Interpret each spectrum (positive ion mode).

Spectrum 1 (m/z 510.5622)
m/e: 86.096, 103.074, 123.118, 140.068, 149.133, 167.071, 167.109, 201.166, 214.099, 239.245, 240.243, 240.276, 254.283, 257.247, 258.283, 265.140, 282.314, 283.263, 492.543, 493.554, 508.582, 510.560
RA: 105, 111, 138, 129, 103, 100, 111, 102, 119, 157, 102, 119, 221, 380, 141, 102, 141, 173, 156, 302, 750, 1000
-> Ion formula probably C34H72NO+. This scan alone may not settle the call. Much of the strong signal is not assigned to this ion. RT 9.1 min.

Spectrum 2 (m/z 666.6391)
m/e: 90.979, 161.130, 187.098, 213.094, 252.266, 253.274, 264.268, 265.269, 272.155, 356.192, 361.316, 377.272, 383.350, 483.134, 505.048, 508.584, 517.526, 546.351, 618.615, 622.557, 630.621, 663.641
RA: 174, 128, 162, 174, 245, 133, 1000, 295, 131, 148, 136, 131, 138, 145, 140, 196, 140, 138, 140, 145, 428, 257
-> A weak lead: Cer 42:1;O3, C42H83NO4, [M+H]+. Much of the strong signal is not assigned to this ion. RT 9.7 min.

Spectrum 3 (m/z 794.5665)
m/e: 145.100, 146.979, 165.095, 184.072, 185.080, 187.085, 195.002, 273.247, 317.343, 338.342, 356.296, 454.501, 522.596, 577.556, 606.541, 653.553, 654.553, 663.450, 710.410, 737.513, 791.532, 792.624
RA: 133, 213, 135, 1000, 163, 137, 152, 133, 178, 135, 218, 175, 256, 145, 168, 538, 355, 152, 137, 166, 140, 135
ion: C11H13+, -, -, -, C9H13O4+, -, -, -, -, C22H44NO+, C24H38NO+, -, C36H76N+, C38H73O3+, C38H72NO4+, C43H73O4+, -, C42H64O4P+, -, C42H74O8P+ (loss of C3H7N), -, -
-> Ion formula probably C45H81NO8P+. RT 11.1 min.

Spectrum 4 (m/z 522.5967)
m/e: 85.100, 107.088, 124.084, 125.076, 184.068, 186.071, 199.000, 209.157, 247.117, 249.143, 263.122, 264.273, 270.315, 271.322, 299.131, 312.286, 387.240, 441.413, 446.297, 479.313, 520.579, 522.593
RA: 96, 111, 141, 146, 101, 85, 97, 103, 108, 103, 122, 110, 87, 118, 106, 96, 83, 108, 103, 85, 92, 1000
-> Ion formula probably C36H76N+. Much of the strong signal is not assigned to this ion. RT 8.8 min.

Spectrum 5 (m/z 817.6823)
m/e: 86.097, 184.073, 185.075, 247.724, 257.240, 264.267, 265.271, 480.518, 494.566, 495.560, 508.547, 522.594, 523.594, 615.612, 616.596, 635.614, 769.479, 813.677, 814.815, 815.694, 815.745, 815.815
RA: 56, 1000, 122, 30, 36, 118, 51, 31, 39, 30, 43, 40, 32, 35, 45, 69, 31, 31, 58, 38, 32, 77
ion: C5H12N+, -, -, -, -, C18H34N+, -, -, -, -, C34H70NO+, C36H76N+, -, -, -, C45H79O+, -, -, -, -, -, -
-> A weak lead: PC O-38:2, C46H90NO7P, [M+NH4]+. This scan alone may not settle the call. RT 12.8 min.

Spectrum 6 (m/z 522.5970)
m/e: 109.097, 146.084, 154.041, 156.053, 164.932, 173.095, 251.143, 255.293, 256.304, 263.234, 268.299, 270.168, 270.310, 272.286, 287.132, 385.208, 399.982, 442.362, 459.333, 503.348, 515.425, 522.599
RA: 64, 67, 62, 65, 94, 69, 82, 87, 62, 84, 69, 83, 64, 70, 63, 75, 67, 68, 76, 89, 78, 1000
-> Ion formula probably C36H76N+. RT 9.1 min.

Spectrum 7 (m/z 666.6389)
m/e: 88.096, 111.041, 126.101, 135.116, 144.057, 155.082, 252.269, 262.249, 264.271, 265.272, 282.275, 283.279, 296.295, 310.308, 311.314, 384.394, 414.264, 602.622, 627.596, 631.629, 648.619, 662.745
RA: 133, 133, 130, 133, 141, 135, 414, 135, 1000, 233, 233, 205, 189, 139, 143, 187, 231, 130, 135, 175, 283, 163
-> Ion formula probably C42H84NO4+. Much of the strong signal is not assigned to this ion. RT 9.9 min.

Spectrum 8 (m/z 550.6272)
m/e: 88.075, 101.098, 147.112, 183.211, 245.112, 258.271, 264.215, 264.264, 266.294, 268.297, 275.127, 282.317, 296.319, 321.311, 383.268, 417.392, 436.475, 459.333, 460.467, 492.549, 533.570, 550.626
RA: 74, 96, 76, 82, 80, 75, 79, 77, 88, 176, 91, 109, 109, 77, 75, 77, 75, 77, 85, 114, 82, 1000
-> Ion formula probably C38H80N+. RT 10.2 min.

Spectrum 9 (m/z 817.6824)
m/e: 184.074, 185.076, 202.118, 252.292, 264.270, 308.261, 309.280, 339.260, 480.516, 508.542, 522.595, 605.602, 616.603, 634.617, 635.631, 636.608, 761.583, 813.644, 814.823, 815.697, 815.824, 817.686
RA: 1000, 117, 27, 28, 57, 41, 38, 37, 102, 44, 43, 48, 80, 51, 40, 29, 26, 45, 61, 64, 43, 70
ion: -, -, -, -, C18H34N+, -, -, -, C32H66NO+, C34H70NO+, C36H76N+, C44H77+, C41H78NO2+, -, C42H83O3+, -, -, -, -, -, -, precursor
-> Ion formula probably C46H94N2O7P+. This scan alone may not settle the call. RT 12.6 min.

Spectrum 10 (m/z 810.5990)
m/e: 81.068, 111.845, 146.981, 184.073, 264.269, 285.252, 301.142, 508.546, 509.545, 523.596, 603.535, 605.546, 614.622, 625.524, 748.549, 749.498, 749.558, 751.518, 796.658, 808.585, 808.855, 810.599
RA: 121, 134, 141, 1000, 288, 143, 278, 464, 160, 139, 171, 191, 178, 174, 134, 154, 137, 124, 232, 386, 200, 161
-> Probably PC 38:4, C46H84NO8P, as [M+H]+. RT 12.9 min.

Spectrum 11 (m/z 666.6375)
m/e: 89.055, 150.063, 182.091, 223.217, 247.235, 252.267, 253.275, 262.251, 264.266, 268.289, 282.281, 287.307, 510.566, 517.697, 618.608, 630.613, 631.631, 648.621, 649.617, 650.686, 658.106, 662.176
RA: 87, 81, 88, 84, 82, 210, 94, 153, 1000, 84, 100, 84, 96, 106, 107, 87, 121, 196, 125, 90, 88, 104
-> Ion formula probably C42H84NO4+. This scan alone may not settle the call. RT 9.8 min.

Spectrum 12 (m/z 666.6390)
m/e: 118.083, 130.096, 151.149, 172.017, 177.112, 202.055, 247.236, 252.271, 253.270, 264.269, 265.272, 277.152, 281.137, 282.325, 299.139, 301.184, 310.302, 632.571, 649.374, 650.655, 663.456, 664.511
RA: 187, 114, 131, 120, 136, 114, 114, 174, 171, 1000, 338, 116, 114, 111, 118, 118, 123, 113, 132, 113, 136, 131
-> Probably Cer 42:1;O3, C42H83NO4, as [M+H]+. Much of the strong signal is not assigned to this ion. RT 9.8 min.

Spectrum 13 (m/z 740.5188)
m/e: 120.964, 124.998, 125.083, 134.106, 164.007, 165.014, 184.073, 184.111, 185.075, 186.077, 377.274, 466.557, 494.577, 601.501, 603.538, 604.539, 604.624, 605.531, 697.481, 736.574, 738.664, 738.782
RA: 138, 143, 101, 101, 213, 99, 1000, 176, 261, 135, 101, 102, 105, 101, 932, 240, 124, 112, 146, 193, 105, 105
ion: -, -, -, -, -, -, -, C13H14N+, -, -, -, -, -, -, C39H71O4+, -, -, -, C39H70O8P+ (loss of C2H5N), -, -, -
-> Ion formula probably C41H75NO8P+. RT 10.2 min.

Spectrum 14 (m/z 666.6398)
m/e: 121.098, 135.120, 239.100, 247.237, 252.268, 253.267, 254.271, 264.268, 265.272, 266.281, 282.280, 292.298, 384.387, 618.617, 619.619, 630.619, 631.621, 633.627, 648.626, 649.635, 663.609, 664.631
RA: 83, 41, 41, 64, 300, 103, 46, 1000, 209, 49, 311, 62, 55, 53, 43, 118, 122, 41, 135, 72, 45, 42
ion: -, -, -, -, C17H34N+, -, -, C18H34N+, -, -, C18H36NO+, C20H38N+, -, C41H80NO2+ (loss of CH4O2), -, C42H80NO2+ (loss of 2 H2O), -, -, C42H82NO3+ (loss of H2O), -, -, -
-> Likely formula C42H83NO4 ([M+H]+, ion C42H84NO4+). Likely class: Organooxygen compounds. RT 10.7 min.

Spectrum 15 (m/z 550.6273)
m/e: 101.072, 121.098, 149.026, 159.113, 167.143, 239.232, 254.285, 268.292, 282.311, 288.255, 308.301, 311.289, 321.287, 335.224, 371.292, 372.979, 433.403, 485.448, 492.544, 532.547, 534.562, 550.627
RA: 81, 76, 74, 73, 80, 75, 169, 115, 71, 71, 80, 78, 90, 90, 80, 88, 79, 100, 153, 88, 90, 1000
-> Ion formula probably C38H80N+. RT 10.5 min.

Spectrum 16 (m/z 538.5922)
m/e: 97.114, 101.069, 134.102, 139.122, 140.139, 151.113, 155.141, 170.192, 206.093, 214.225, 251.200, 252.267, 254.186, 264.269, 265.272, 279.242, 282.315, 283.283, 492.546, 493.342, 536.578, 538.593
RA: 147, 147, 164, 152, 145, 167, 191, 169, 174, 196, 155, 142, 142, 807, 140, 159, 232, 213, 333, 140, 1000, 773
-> Ion formula probably C36H76NO+. RT 9.9 min.

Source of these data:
Study organism: Pseudomonas aeruginosa group
Mass spectrometer: maXis
Material: sputum culture in artificial CF medium
Setting: pH 6.5
Project: WinCF pH Experiments
